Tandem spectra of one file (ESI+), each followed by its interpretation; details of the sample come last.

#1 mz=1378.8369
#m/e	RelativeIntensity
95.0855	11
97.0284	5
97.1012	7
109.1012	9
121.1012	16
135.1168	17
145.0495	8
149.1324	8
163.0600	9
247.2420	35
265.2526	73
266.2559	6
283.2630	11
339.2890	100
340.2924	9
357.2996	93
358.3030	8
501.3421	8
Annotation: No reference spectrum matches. No formula scored well. Small ions: 163.0600 C6H11O5+, 149.1324 C11H17+, 145.0495 C6H9O4+, 135.1168 C10H15+, 109.1012 C8H13+, 97.1012 C7H13+, 97.0284 C5H5O2+, 95.0855 C7H11+. Observed at 6.4 min.

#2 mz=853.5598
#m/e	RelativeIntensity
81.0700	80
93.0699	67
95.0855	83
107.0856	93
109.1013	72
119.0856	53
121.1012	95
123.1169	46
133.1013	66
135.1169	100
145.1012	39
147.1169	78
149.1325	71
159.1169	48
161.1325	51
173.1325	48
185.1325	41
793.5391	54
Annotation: Best ion formula, uncertain: C54H77O8+. This ion alone may not settle the call. Observed at 6.2 min.
Annotated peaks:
- 81.0700: C6H9+
- 93.0699: C7H9+
- 95.0855: C7H11+
- 107.0856: C8H11+
- 109.1013: C8H13+
- 119.0856: C9H11+
- 123.1169: C9H15+
- 133.1013: C10H13+
- 135.1169: C10H15+
- 145.1012: C11H13+
- 147.1169: C11H15+
- 149.1325: C11H17+
- 159.1169: C12H15+
- 161.1325: C12H17+
- 173.1325: C13H17+
- 185.1325: C14H17+
- 793.5391: C52H73O6+ (C2H4O2 lost)

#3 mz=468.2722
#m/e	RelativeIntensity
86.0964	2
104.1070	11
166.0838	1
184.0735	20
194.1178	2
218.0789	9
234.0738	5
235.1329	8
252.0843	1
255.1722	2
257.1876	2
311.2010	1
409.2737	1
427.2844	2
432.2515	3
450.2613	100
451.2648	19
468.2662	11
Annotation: C26H39NNaO5+; most likely C26H39NO5 as [M+Na]+. No structure assigned. Observed at 5.8 min.
Annotated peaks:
- 104.1070: C5H14NO+
- 184.0735: C10H11NNaO+
- 218.0789: C10H13NNaO3+
- 234.0738: C10H13NNaO4+
- 235.1329: C14H19O3+
- 450.2613: C26H37NNaO4+ (H2O lost)

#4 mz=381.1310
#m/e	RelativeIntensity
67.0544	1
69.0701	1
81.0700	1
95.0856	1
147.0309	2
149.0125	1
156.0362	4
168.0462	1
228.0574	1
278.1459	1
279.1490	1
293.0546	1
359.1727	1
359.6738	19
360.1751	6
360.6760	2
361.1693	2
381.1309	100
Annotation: Best ion formula, uncertain: C20H22NaO6+. A better scan would help confirm this. Observed at 6.0 min.

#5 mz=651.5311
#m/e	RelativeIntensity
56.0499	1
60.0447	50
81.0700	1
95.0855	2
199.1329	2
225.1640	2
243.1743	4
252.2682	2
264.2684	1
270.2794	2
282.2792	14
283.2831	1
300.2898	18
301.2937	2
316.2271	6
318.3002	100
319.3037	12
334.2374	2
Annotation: Best ion formula, uncertain: C38H71N2O6+. Observed at 5.9 min.
Annotated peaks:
- 60.0447: C2H6NO+
- 243.1743: C17H23O+
- 282.2792: C18H36NO+
- 300.2898: C18H38NO2+
- 316.2271: C20H30NO2+
- 318.3002: C18H40NO3+

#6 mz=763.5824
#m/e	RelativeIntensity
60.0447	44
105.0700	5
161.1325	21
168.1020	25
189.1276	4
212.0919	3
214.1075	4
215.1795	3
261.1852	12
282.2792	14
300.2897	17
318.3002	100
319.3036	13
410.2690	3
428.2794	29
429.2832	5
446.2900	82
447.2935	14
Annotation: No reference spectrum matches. No formula scored well. Small ions: 161.1325 C12H17+, 60.0447 C2H6NO+. Observed at 5.9 min.

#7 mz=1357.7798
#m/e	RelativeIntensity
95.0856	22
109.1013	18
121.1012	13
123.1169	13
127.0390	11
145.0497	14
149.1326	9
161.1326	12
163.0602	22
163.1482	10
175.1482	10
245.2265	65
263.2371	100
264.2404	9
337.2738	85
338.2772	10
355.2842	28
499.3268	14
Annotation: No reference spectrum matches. No formula scored well. Small ions: 163.1482 C12H19+, 163.0602 C6H11O5+, 161.1326 C12H17+, 149.1326 C11H17+, 145.0497 C6H9O4+, 127.0390 C6H7O3+, 123.1169 C9H15+, 109.1013 C8H13+, 95.0856 C7H11+. Possible markers: 163.0602 (hexose oxonium). Observed at 6.1 min.

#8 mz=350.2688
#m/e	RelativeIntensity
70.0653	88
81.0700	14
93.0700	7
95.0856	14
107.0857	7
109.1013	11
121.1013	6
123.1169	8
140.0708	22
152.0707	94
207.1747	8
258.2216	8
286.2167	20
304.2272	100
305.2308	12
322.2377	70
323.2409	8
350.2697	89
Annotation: C21H36NO3+; most likely C21H35NO3 as [M+H]+. No structure assigned. Observed at 5.9 min.
Annotated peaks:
- 70.0653: C4H8N+
- 81.0700: C6H9+
- 93.0700: C7H9+
- 95.0856: C7H11+
- 107.0857: C8H11+
- 109.1013: C8H13+
- 123.1169: C9H15+
- 140.0708: C7H10NO2+
- 152.0707: C8H10NO2+ (C13H26O lost)
- 207.1747: C14H23O+ (C7H13NO2 lost)
- 258.2216: C18H28N+ (C3H8O3 lost)
- 286.2167: C19H28NO+ (C2H8O2 lost)
- 304.2272: C19H30NO2+ (C2H6O lost)
- 322.2377: C19H32NO3+ (C2H4 lost)
- 350.2697: precursor

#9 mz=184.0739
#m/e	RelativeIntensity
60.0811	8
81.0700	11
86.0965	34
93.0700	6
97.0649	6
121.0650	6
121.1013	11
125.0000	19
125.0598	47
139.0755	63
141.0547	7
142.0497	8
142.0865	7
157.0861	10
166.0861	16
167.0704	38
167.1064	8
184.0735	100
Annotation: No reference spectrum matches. No formula scored well. Neutral losses: C3H9N to 125.0000, H3PO4 to 86.0965. Small ions: 167.0704 C9H11O3+, 141.0547 C7H9O3+, 139.0755 C8H11O2+, 125.0598 C7H9O2+, 121.0650 C8H9O+, 93.0700 C7H9+, 86.0965 C5H12N+, 81.0700 C6H9+, 60.0811 C3H10N+. Observed at 6.1 min.

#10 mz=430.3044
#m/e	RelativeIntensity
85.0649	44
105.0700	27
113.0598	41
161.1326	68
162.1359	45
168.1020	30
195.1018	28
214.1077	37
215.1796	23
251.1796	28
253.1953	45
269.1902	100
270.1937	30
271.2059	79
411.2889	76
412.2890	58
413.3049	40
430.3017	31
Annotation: Best ion formula, uncertain: C27H41O4+. The selected precursor is its M+1 isotope peak. Observed at 5.9 min.

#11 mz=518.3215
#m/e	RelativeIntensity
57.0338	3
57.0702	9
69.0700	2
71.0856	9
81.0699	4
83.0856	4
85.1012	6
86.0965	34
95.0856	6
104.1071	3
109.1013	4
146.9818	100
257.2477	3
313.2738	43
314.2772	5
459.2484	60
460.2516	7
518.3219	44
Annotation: Likely the lipid LPC 16:0 (C24H50NO7P, [M+Na]+). Observed at 6.3 min.
Annotated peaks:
- 57.0702: C4H9+
- 71.0856: C5H11+
- 85.1012: C6H13+
- 86.0965: C5H12N+
- 95.0856: C7H11+
- 146.9818: C2H5NaO4P+
- 313.2738: C19H37O3+
- 459.2484: C21H41NaO7P+ (C3H9N lost)
- 518.3219: precursor

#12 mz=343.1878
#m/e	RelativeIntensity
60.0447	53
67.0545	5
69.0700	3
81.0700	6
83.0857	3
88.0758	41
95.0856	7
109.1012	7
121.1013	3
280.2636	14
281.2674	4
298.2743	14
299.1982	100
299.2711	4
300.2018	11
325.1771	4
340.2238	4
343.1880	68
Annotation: C19H28NaO4+; most likely C19H28O4 as [M+Na]+. No structure assigned. Observed at 6.3 min.

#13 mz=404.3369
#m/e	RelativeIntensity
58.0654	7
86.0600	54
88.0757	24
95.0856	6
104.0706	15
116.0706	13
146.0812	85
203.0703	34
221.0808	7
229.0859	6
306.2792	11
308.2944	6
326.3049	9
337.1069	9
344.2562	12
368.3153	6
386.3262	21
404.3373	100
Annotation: C22H46NO5+; most likely C22H45NO5 as [M+H]+. No structure assigned. Observed at 6.3 min.
Annotated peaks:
- 58.0654: C3H8N+
- 86.0600: C4H8NO+
- 88.0757: C4H10NO+
- 95.0856: C7H11+
- 104.0706: C4H10NO2+
- 116.0706: C5H10NO2+
- 146.0812: C6H12NO3+
- 306.2792: C20H36NO+ (C2H10O4 lost)
- 308.2944: C20H38NO+ (C2H8O4 lost)
- 326.3049: C20H40NO2+ (C2H6O3 lost)
- 368.3153: C22H42NO3+ (2 H2O lost)
- 386.3262: C22H44NO4+ (H2O lost)
- 404.3373: precursor

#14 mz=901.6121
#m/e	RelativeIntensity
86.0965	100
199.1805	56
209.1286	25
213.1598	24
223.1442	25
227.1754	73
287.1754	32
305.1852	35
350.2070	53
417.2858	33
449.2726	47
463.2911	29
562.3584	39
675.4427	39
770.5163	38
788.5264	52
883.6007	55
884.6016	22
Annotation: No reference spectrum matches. No formula scored well. Neutral losses: H2O to 883.6007. Small ions: 86.0965 C5H12N+. Possible markers: 86.0965 (leucine or isoleucine immonium). Observed at 6.0 min.

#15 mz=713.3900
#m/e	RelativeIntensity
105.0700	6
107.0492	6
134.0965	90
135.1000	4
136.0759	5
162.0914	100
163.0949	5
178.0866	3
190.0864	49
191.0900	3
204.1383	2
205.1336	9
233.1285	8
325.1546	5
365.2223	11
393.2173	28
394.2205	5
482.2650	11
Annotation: Best ion formula, uncertain: C41H53N4O7+. Observed at 6.0 min.
Annotated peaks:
- 105.0700: C8H9+
- 107.0492: C7H7O+
- 134.0965: C9H12N+
- 136.0759: C8H10NO+
- 162.0914: C10H12NO+
- 190.0864: C11H12NO2+
- 205.1336: C12H17N2O+
- 233.1285: C13H17N2O2+
- 325.1546: C19H21N2O3+
- 365.2223: C23H29N2O2+
- 393.2173: C24H29N2O3+
- 482.2650: C27H36N3O5+

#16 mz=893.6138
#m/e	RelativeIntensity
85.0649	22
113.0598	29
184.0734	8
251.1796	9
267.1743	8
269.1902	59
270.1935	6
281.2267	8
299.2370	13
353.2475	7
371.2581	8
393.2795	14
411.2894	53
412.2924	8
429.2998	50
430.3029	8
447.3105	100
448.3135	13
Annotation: Best ion formula, uncertain: C54H85O10+. Observed at 6.1 min.
Annotated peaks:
- 85.0649: C5H9O+
- 113.0598: C6H9O2+
- 251.1796: C19H23+
- 267.1743: C19H23O+
- 269.1902: C19H25O+
- 281.2267: C21H29+
- 299.2370: C21H31O+
- 353.2475: C24H33O2+
- 371.2581: C24H35O3+
- 393.2795: C27H37O2+
- 411.2894: C27H39O3+
- 429.2998: C27H41O4+
- 447.3105: C27H43O5+

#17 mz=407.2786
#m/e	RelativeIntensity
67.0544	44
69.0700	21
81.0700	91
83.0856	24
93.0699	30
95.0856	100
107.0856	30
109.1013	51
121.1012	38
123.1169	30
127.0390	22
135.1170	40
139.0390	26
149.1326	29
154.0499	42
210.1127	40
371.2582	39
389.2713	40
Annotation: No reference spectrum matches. No formula scored well. Neutral losses: 2 H2O to 371.2582. Small ions: 154.0499 C7H8NO3+, 149.1326 C11H17+, 139.0390 C7H7O3+, 135.1170 C10H15+, 127.0390 C6H7O3+, 123.1169 C9H15+, 109.1013 C8H13+, 107.0856 C8H11+, 95.0856 C7H11+, 93.0699 C7H9+, 83.0856 C6H11+, 81.0700 C6H9+, 69.0700 C5H9+, 67.0544 C5H7+. Observed at 6.1 min.

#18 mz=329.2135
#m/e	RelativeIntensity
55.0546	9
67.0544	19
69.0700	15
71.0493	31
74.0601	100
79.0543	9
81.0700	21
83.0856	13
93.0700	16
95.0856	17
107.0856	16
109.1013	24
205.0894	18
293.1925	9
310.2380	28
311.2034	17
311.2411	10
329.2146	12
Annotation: Best ion formula, uncertain: C21H29O3+. Observed at 6.1 min.

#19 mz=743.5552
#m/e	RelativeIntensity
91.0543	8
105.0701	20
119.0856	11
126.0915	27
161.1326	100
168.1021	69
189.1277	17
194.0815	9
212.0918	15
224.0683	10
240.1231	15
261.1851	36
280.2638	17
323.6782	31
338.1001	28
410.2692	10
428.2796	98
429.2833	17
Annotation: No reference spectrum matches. No formula scored well. Small ions: 168.1021 C9H14NO2+, 161.1326 C12H17+, 126.0915 C7H12NO+, 119.0856 C9H11+, 105.0701 C8H9+, 91.0543 C7H7+. Observed at 5.8 min.

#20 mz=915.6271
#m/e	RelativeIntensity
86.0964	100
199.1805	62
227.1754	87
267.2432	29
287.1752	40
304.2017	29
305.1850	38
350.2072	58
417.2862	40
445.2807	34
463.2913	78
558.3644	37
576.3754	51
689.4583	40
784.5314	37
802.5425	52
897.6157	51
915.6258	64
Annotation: Best ion formula, uncertain: C48H83N8O9+. A better scan would help confirm this. Observed at 6.2 min.
Annotated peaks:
- 86.0964: C5H12N+
- 199.1805: C11H23N2O+
- 227.1754: C12H23N2O2+
- 267.2432: C16H31N2O+
- 287.1752: C17H23N2O2+
- 304.2017: C17H26N3O2+
- 305.1850: C15H23N5O2+•
- 350.2072: C18H28N3O4+
- 576.3754: C30H50N5O6+
- 784.5314: C42H70N7O7+ (C6H13NO2 lost)
- 802.5425: C42H72N7O8+ (C6H11NO lost)
- 897.6157: C48H81N8O8+ (H2O lost)
- 915.6258: precursor

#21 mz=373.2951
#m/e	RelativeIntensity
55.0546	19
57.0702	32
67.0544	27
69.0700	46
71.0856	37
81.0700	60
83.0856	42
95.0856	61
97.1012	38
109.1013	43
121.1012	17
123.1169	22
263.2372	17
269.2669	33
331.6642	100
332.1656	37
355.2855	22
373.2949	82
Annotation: Composition C21H41O5+; not identified further. Observed at 5.8 min.
Annotated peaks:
- 55.0546: C4H7+
- 57.0702: C4H9+
- 67.0544: C5H7+
- 69.0700: C5H9+
- 71.0856: C5H11+
- 81.0700: C6H9+
- 83.0856: C6H11+
- 95.0856: C7H11+
- 97.1012: C7H13+
- 109.1013: C8H13+
- 123.1169: C9H15+
- 263.2372: C18H31O+ (C3H10O4 lost)
- 355.2855: C21H39O4+ (H2O lost)
- 373.2949: precursor

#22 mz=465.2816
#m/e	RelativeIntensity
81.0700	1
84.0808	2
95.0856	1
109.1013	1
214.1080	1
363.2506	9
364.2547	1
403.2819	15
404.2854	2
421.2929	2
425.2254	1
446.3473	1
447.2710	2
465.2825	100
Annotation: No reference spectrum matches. No formula scored well. Neutral losses: H2O to 447.2710, CO2 to 421.2929. Small ions: 84.0808 C5H10N+. Observed at 6.1 min.

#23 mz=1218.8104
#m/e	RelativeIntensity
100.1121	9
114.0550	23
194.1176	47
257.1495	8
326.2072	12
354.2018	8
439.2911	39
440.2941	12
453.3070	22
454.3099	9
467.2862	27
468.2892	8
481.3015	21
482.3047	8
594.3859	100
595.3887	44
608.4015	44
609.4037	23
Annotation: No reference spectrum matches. No formula scored well. Small ions: 114.0550 C5H8NO2+, 100.1121 C6H14N+. Observed at 5.7 min.

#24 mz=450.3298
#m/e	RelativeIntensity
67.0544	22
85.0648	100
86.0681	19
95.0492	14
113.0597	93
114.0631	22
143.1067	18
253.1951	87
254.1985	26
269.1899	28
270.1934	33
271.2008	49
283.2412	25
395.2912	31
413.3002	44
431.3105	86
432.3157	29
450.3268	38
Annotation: Best ion formula, uncertain: C27H45O5+. The selected precursor is its M+1 isotope peak. Observed at 6.1 min.

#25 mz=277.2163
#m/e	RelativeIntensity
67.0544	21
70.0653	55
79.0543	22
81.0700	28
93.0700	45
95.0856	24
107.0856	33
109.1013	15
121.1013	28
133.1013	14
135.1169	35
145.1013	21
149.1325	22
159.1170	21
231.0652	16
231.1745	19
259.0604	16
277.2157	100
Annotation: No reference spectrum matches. No formula scored well. Neutral losses: C2H6O to 231.1745. Small ions: 159.1170 C12H15+, 149.1325 C11H17+, 145.1013 C11H13+, 135.1169 C10H15+, 133.1013 C10H13+, 109.1013 C8H13+, 107.0856 C8H11+, 95.0856 C7H11+, 93.0700 C7H9+, 81.0700 C6H9+, 79.0543 C6H7+, 70.0653 C4H8N+, 67.0544 C5H7+. Possible markers: 70.0653 (proline immonium). Observed at 5.9 min.

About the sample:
Source: Alternaria
Acquired on: Q Exactive
Extract: ethyl acetate
Material: fungal culture extract
Method: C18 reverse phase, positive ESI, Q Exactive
Time: 3 weeks
Title: Chemical and Genetic Fungal Diversity
MassIVE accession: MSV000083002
